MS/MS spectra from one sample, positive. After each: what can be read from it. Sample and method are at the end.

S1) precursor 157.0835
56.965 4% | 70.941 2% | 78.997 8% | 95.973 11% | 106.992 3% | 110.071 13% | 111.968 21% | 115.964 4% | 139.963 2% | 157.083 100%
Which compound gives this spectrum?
Ion formula probably C6H14NaO3+. This scan alone may not settle the call. Observed at 1.2 min.

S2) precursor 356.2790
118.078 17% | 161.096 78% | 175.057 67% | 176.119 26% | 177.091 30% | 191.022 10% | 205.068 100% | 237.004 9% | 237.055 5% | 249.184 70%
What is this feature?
Ion formula probably C20H38NO4+. This scan alone may not settle the call. Much of the strong signal is not assigned to this ion. Observed at 1.3 min.

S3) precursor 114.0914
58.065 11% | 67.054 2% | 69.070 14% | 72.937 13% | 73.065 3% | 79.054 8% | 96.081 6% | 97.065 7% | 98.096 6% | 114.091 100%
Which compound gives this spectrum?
Fragment formulas: 69.070 C5H9+, 58.065 C3H8N+. Ion C6H12NO+, likely [M+H]+ of C6H11NO; structure open. Observed at 1.3 min.
Chance of each structure for C6H11NO [M+H]+: Caprolactam, OC1=NCCCCC1: 29%; oxepan-2-imine, N=C1CCCCCO1: 5%; something else: 66%

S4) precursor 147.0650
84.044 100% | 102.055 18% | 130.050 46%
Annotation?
Ion C6H11O4+, likely [M+H]+ of C6H10O4; structure open. Much of the strong signal is not assigned to this ion. Observed at 1.3 min.

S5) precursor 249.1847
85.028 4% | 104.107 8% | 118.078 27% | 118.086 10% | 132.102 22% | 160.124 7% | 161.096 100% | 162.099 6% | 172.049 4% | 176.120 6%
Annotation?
Fragments: 161.096 C11H13O+, 85.028 C4H5O2+. Ion C16H25O2+, likely [M+H]+ of C16H24O2; structure open. Observed at 1.3 min.

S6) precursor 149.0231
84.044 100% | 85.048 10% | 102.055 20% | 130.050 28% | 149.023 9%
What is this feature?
Ion formula probably C8H5O3+. Much of the strong signal is not assigned to this ion. Observed at 1.3 min.

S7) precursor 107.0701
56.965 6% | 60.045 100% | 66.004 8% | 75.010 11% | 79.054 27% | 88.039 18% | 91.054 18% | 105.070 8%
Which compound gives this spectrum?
Ion C4H11O3+, likely [M+H]+ of C4H10O3; structure open. Much of the strong signal is not assigned to this ion. Observed at 1.4 min.

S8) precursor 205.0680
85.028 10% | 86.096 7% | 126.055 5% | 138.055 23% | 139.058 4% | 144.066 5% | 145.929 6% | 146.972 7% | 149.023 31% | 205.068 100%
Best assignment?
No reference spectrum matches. No confident formula. Fragments with one fitting formula: 138.055 C7H8NO2+, 126.055 C6H8NO2+. Observed at 1.4 min.

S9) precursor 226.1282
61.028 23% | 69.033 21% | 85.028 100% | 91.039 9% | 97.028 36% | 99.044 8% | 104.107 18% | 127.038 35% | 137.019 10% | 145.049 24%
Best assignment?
Fragments: 97.028 C5H5O2+, 85.028 C4H5O2+. [M+NH4]+ of C8H16O6; a weak lead is Eleutheroside C, CCOC1OC(CO)C(O)C(O)C1O or something close to it. Class: Organooxygen compounds. Observed at 1.4 min.
Chance of each structure for C8H16O6 [M+NH4]+: Eleutheroside C, CCOC1OC(CO)C(O)C(O)C1O: 61%; 5-ethoxy-2-(hydroxymethyl)oxane-3,4,5-triol, CCOC1(O)COC(CO)C(O)C1O: 5%; something else: 34%

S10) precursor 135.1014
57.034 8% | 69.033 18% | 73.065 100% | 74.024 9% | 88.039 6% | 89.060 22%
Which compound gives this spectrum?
Fragment formulas: 89.060 C4H9O2+, 73.065 C4H9O+, 69.033 C4H5O+, 57.034 C3H5O+. Likely 2-(2-Ethoxyethoxy)ethanol, CCOCCOCCO (C6H14O3, [M+H]+). Class: Organooxygen compounds. Observed at 1.4 min.
Chance of each structure for C6H14O3 [M+H]+: 2-(2-Ethoxyethoxy)ethanol, CCOCCOCCO: 77%; something else: 23%

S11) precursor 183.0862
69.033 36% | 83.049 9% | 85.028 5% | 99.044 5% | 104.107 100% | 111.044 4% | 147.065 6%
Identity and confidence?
Assigned ions: 83.049 C5H7O+, 69.033 C4H5O+. [M+H]+ of C6H14O6; probably Mannitol, OCC(O)C(O)C(O)C(O)CO or a near isomer. Much of the strong signal is not assigned to this ion. Observed at 1.4 min.

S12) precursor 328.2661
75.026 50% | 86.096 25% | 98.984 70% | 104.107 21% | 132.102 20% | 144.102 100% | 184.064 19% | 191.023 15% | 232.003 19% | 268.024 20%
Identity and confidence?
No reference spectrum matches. No confident formula. Fragments with one fitting formula: 104.107 C5H14NO+, 86.096 C5H12N+. Observed at 1.5 min.

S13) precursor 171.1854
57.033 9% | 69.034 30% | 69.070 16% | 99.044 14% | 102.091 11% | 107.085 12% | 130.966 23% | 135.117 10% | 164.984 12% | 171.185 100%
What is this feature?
Ion formula probably C10H23N2+. Another ion of the same compound would help confirm this. Observed at 1.5 min.

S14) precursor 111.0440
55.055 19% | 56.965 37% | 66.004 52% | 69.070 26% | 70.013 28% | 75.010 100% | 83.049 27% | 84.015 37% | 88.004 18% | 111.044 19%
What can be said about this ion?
Main product ions: 83.049 C5H7O+, 55.055 C4H7+. Ion formula probably C6H7O2+. May be an in-source fragment. Much of the strong signal is not assigned to this ion. Observed at 1.5 min.

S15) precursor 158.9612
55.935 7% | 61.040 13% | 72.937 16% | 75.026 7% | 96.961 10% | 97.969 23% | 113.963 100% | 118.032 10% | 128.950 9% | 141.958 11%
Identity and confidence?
Likely inorganic or metal-containing ion. Observed at 1.5 min.

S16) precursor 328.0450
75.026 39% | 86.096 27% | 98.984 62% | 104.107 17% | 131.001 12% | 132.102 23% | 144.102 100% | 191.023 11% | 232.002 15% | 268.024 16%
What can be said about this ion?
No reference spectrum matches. No confident formula. Losses from the precursor: C2H4O2 to 268.024. Fragments with one fitting formula: 132.102 C6H14NO2+, 104.107 C5H14NO+, 86.096 C5H12N+. Observed at 1.5 min.

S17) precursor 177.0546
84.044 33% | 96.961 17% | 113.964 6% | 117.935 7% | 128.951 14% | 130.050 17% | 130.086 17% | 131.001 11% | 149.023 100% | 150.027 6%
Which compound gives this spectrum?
Tentatively Monoethyl phthalate, CCOC(=O)c1ccccc1C(=O)O (C10H10O4, [M+H-H2O]+). Much of the strong signal is not assigned to this ion. Observed at 1.5 min.

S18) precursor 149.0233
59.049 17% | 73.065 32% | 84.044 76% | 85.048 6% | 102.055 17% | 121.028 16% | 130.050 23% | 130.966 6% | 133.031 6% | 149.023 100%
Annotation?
Ion formula probably C8H5O3+. Much of the strong signal is not assigned to this ion. Observed at 1.5 min.

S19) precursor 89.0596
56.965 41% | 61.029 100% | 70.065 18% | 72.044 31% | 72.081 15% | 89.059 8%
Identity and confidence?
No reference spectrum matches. No confident formula. Losses from the precursor: C2H4 to 61.029. Fragments with one fitting formula: 61.029 C2H5O2+. Observed at 1.5 min.

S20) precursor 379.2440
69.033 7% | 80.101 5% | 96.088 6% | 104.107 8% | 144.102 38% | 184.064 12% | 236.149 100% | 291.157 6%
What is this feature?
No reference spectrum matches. Ranked ion formulas (unconfirmed): C17H35N2O7+ (78% of fragment height). Assuming C17H35N2O7+: fragments: 236.149 C10H22NO5+, 144.102 C7H14NO2+, 104.107 C5H14NO+, 69.033 C4H5O+. Observed at 1.5 min.

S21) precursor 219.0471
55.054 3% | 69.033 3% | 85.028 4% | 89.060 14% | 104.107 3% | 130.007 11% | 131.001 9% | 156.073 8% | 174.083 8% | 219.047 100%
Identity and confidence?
The ion is C6H12NaO7+. This scan alone may not settle the call. Observed at 1.5 min.

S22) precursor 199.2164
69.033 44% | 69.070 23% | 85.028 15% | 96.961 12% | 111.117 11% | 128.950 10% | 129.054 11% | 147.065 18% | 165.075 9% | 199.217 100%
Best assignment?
Peaks explained: 111.117 C8H15+, 69.070 C5H9+. Ion formula probably C12H27N2+. Observed at 1.5 min.

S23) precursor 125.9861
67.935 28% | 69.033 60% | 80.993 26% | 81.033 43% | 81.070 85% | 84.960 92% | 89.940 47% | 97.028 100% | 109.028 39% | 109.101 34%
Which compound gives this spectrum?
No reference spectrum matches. No confident formula. Observed at 1.6 min.

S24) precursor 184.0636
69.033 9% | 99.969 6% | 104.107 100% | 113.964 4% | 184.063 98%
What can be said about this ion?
Peaks explained: 104.107 C5H14NO+, 69.033 C4H5O+. Tentatively choline sulfate, C[N+](C)(C)CCOS(=O)(=O)[O-] (C5H13NO4S, [M+H]+). Observed at 1.6 min.
Chance of each structure for C5H13NO4S [M+H]+: choline sulfate, C[N+](C)(C)CCOS(=O)(=O)[O-]: 68%; something else: 32%

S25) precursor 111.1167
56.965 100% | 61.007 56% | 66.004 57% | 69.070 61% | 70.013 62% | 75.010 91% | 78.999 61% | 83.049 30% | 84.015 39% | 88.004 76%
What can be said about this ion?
The ion is C8H15+. This scan alone may not settle the call. Much of the strong signal is not assigned to this ion. Observed at 1.6 min.

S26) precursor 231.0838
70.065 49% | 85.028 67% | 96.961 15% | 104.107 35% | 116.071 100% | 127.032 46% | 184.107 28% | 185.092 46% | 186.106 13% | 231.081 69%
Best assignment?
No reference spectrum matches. No confident formula. Fragments with one fitting formula: 70.065 C4H8N+. Observed at 1.6 min.

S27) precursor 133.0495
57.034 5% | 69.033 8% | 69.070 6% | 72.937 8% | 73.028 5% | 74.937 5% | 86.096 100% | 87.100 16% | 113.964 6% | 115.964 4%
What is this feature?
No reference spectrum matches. No confident formula. Fragments with one fitting formula: 69.033 C4H5O+, 57.034 C3H5O+. Observed at 1.6 min.

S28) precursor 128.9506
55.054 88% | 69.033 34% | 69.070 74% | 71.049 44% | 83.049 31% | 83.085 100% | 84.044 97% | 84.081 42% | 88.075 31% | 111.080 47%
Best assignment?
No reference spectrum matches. No confident formula. Observed at 1.6 min.

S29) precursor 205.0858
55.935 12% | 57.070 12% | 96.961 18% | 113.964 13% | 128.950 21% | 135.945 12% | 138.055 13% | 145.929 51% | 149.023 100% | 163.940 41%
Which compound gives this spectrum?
Fragments: 149.023 C8H5O3+, 57.070 C4H9+. Tentatively Monobutyl phthalate, CCCCOC(=O)c1ccccc1C(=O)O (C12H14O4, [M+H-H2O]+). Much of the strong signal is not assigned to this ion. Observed at 1.6 min.

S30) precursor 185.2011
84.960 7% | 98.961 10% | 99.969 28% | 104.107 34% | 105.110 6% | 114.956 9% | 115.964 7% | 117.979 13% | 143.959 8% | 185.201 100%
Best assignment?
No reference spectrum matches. No confident formula. Observed at 1.6 min.

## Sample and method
Listed for the study as a whole: Aspergillaceae sp., Meruliaceae sp.
Instrument: Q Exactive Plus
Method: reverse phase LC-MS/MS, Q Exactive Plus
Extract: ethanol swab extract
Material: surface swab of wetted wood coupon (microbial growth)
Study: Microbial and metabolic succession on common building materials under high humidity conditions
Tags: metabolomics, built environment, wood
